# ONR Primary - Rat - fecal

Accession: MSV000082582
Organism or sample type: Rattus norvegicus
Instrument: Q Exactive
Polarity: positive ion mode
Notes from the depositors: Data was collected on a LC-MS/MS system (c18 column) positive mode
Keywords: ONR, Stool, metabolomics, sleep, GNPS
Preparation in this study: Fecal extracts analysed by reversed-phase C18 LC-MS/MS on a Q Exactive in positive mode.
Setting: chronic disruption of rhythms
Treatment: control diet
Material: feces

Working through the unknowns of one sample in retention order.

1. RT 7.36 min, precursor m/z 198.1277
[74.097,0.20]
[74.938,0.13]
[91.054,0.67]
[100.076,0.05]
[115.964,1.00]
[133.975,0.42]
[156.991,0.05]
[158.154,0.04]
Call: Composition C14H16N+; not identified further. Much of the strong signal is not assigned to this ion.

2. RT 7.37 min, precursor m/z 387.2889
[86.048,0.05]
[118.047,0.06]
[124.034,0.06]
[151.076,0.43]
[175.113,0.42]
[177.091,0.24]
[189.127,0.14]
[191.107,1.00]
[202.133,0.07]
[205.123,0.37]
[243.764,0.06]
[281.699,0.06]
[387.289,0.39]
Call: Best ion formula, uncertain: C25H39O3+. Confidence 0.89.
Fragment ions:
  151.076 = C9H11O2+
  177.091 = C11H13O2+
  189.127 = C13H17O+
  191.107 = C12H15O2+
  205.123 = C13H17O2+
  387.289 = C25H39O3+ precursor
Structure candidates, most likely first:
  11'-Carboxy-gamma-chromanol, Cc1c(O)cc2c(c1C)OC(C)(CCCC(C)CCCC(C)CCC(=O)O)CC2 as [M+H-H2O]+ (0.25)
  CC(=O)C(C)CCCC(C)=CCCC1(C)CCc2c(C)c(O)c(C)c(C)c2O1 as [M+H]+ (0.06)
  none of these (0.69)

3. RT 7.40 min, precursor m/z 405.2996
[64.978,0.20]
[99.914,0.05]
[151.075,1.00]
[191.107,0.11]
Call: [M+H]+ of C25H40O4; a weak lead is 11'-Carboxy-gamma-chromanol, Cc1c(O)cc2c(c1C)OC(C)(CCCC(C)CCCC(C)CCC(=O)O)CC2 or something close to it. This scan alone may not settle the call. Confidence 0.51.
Fragment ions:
  151.075 = C9H11O2+
  191.107 = C12H15O2+
Structure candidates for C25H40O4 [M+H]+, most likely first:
  11'-Carboxy-gamma-chromanol, Cc1c(O)cc2c(c1C)OC(C)(CCCC(C)CCCC(C)CCC(=O)O)CC2 (0.30)
  none of these (0.70)

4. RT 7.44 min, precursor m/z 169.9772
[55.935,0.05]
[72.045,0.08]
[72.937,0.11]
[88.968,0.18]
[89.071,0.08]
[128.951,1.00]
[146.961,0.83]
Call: Reads as inorganic or metal-containing ion. Confidence 0.80.

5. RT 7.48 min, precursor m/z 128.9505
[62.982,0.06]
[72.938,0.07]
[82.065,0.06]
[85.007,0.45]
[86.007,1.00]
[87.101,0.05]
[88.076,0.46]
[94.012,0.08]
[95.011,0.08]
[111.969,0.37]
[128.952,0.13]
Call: No formula scored well. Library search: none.

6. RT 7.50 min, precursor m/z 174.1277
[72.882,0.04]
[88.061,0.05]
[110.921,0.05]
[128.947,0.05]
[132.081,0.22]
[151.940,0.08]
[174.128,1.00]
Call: C12H16N+; most likely C12H15N as [M+H]+. No structure assigned.

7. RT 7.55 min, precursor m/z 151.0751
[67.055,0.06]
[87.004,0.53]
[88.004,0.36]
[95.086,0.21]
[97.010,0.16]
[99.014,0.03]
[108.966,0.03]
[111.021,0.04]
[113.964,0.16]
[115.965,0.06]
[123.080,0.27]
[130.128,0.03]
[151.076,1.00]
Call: Composition C9H11O2+; not identified further. This scan alone may not settle the call.

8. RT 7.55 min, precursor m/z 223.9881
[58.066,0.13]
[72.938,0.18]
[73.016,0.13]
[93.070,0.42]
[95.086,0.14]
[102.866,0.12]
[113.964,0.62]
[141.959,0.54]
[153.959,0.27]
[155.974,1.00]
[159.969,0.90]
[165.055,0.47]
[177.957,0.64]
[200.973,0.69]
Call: Reads as inorganic or metal-containing ion. Confidence 0.80.
